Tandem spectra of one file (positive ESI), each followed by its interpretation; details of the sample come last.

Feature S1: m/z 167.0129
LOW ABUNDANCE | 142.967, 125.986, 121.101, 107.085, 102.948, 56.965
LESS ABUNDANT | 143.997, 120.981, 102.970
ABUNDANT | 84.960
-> Likely inorganic or metal-containing ion. Estimated probability 0.80. It comes off at 3.2 min.

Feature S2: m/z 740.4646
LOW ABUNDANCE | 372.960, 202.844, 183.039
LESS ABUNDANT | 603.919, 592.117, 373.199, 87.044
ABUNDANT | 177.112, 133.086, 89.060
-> [M+NH4]+ of C32H66O17, probably HO-PEG16-OH, OCCOCCOCCOCCOCCOCCOCCOCCOCCOCCOCCOCCOCCOCCOCCOCCO. Estimated probability 0.81. It comes off at 3.2 min.
Candidates for C32H66O17 [M+NH4]+, with the chance of each: HO-PEG16-OH, OCCOCCOCCOCCOCCOCCOCCOCCOCCOCCOCCOCCOCCOCCOCCOCCO: 0.81; something else: 0.19
Peaks: 87.044 = C4H7O2+; 89.060 = C4H9O2+ (*CCOCCO); 133.086 = C6H13O3+ (*CCOCCOCCO); 177.112 = C8H17O4+ (*CCOCCOCCOCCO)

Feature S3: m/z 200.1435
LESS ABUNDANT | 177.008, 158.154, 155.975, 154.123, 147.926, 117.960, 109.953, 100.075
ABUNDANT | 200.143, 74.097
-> Best ion formula, uncertain: C14H18N+. It comes off at 3.3 min.

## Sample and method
Organism or sample type: Homo sapiens
Instrument: Q Exactive
Study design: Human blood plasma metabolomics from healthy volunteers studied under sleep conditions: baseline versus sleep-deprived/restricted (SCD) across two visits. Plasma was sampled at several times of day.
Material: blood plasma
Time: Visit1
Extract: methanol-water (4:1)
Clinical group: sleep deprivation
Sampling clock time: 11:15
Method: C18 positive mode Q Exactive
Title: ONR Primary - Human-Plasma
